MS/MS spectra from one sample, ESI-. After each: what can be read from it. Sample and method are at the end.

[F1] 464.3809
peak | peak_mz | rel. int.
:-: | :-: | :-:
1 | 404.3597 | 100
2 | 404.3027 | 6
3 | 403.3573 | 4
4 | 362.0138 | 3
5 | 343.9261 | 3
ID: Tentative composition C29H51O4-. What was isolated is the M+1 isotope of that ion. tR 291 s. CE 30.

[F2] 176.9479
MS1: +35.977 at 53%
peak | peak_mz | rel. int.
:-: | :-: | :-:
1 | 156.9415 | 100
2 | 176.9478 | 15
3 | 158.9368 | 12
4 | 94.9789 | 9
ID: Mass differences fit H2O to 158.9368, HF to 156.9415. No confident formula. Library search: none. tR 299 s. CE 30.

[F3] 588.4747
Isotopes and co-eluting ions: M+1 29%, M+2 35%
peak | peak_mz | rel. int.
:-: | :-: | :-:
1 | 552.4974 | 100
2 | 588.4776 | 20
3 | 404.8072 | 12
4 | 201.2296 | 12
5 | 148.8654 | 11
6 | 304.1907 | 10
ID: Mass differences fit HCl to 552.4974. Candidate ion formulas, none certain: C34H67ClNO4-, score 0.14. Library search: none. tR 310 s. CE 30.

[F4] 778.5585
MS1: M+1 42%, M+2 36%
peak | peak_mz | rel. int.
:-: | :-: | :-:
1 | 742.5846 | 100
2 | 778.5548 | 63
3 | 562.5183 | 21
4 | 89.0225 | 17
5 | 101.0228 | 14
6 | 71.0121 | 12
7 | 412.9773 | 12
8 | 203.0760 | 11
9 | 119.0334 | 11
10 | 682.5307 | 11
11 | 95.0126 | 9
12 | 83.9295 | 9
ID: Tentative composition C42H81ClNO9-. This ion alone may not settle the call. tR 320 s. CE 30.

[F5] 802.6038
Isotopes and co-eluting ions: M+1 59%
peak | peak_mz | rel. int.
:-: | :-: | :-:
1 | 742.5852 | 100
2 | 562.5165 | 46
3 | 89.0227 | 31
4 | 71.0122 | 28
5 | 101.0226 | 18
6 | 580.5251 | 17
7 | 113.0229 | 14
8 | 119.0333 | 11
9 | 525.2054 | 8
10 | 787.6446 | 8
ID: Ion formula C44H84NO11-; adduct and structure open. tR 321 s. CE 30.

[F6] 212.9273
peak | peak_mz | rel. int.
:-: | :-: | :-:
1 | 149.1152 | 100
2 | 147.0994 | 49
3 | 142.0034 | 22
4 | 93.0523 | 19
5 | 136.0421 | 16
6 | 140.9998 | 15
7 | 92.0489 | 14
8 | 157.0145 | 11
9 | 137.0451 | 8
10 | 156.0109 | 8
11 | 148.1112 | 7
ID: No confident formula. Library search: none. The spectrum may be mixed. tR 325 s. CE 30.

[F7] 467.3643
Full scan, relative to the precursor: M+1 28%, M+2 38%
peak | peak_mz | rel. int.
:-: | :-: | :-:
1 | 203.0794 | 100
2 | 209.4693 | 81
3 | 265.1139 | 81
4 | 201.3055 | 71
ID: Tentative composition C29H52ClO2-. This ion alone may not settle the call. Some main peaks are unassigned, so the spectrum may be mixed. tR 331 s. CE 30.

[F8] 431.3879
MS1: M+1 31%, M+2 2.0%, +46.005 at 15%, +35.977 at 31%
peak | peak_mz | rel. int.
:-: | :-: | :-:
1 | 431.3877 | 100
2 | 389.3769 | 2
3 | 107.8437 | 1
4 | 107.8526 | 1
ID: Tentatively 5-Tricosyl-1,3-benzenediol, CCCCCCCCCCCCCCCCCCCCCCCc1cc(O)cc(O)c1 or a related isomer (C29H52O2, [M-H]-). tR 333 s. CE 30.

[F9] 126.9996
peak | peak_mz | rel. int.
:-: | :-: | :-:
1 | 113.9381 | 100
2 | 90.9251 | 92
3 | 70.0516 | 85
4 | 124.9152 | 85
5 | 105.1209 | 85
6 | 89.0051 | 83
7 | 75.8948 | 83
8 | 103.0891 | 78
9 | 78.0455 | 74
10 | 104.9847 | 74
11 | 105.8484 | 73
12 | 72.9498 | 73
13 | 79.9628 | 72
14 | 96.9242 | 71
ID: Likely inorganic or metal-containing ion. tR 334 s. CE 30.

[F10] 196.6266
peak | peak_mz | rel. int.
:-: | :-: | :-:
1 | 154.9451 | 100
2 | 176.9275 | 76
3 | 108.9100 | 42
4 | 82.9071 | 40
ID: Likely inorganic or metal-containing ion. The spectrum may be mixed. tR 344 s. CE 30.

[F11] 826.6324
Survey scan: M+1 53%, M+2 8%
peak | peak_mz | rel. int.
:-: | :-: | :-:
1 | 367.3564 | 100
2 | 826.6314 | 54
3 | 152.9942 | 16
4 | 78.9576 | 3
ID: Ion C47H89NO8P-, likely [M-H]- of C47H90NO8P; structure open. Class: Glycerophospholipids. tR 356 s. CE 30.
Peak assignments: 152.9942: C3H6O5P- | 367.3564: C24H47O2- | 826.6314: C47H89NO8P- precursor
Ranked candidates for C47H90NO8P [M-H]-: CCCCCC=CCC=CCCCCCCCC(=O)NCCOP(=O)(O)OCC(O)COC(=O)CCCCCCCCCCCCCCCCCCCCCCC: 0.30 | CCCC=CCC=CCCCCCCCC(=O)NCCOP(=O)(O)OCC(O)COC(=O)CCCCCCCCCCCCCCCCCCCCCCCCC: 0.05 | something else: 0.65

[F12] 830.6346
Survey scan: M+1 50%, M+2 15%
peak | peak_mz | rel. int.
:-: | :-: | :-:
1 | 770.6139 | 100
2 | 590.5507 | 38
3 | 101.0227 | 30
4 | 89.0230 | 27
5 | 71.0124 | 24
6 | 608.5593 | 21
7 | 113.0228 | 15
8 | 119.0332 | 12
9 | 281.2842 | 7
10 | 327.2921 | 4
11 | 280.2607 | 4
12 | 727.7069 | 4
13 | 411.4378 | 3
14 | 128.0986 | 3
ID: Ion formula C46H88NO11-; adduct and structure open. tR 360 s. CE 30.

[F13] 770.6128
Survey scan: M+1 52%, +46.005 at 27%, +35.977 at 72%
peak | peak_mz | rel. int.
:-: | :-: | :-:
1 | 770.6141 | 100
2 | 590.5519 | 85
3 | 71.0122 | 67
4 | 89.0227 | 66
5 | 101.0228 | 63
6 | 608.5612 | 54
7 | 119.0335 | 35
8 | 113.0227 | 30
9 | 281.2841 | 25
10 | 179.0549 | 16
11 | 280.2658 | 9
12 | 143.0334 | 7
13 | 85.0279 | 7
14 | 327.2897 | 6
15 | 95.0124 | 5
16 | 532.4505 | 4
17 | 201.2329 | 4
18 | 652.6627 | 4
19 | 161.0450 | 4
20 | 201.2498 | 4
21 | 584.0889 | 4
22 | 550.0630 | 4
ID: No confident formula. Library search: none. tR 361 s. CE 30.

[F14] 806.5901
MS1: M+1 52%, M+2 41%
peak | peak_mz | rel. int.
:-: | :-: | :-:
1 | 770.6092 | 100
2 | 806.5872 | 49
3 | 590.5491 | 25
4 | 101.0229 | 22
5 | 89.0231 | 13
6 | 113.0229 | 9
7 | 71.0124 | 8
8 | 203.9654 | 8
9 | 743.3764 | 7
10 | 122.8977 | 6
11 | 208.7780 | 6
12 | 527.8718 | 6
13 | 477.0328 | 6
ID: Likely the lipid HexCer 38:1;O3 (C44H85NO9, [M+Cl]-). This ion alone may not settle the call. tR 367 s. CE 30.
Peak assignments: 71.0124: C3H3O2- | 89.0231: C3H5O3- | 101.0229: C4H5O3- | 113.0229: C5H5O3- | 590.5491: C38H72NO3- | 770.6092: C44H84NO9- (HCl lost) | 806.5872: C44H85ClNO9- precursor

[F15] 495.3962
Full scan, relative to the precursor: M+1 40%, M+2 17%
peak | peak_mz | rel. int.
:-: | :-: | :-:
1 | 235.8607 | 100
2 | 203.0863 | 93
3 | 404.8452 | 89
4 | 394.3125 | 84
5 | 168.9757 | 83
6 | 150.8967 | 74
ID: Tentative composition C31H56ClO2-. This ion alone may not settle the call. Some main peaks are unassigned, so the spectrum may be mixed. tR 373 s. CE 30.

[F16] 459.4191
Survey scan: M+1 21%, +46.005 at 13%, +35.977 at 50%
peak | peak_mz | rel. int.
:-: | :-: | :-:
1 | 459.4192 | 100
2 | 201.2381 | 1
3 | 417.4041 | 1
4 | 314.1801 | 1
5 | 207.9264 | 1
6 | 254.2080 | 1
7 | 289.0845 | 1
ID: Tentative composition C31H55O2-. tR 375 s. CE 30.

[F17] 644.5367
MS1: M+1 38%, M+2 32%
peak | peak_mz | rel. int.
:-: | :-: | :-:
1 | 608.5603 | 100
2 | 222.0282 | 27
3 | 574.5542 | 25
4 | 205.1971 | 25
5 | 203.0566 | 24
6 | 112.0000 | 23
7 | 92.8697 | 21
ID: Candidate ion formulas, none certain: C38H75ClNO4-, score 0.17. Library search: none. tR 394 s. CE 30.

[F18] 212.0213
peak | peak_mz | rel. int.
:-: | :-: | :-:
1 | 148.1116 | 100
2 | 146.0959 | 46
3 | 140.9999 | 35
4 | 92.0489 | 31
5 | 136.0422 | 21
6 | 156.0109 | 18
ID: No confident formula. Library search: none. The spectrum may be mixed. tR 398 s. CE 30.

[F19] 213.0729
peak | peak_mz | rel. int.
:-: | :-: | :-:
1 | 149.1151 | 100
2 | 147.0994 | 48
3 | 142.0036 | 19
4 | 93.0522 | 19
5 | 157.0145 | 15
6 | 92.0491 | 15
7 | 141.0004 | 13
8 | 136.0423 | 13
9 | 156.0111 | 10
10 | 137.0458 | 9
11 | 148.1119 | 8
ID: No confident formula. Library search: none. The spectrum may be mixed. tR 420 s. CE 30.

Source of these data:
Sample origin: Homo sapiens
Acquired on: Thermo Q Exactive Plus Orbitrap
This injection: time: time point 11; method: CSH, negative mode; material: jejunum lumen supernatant; factor: Time point 11
Title: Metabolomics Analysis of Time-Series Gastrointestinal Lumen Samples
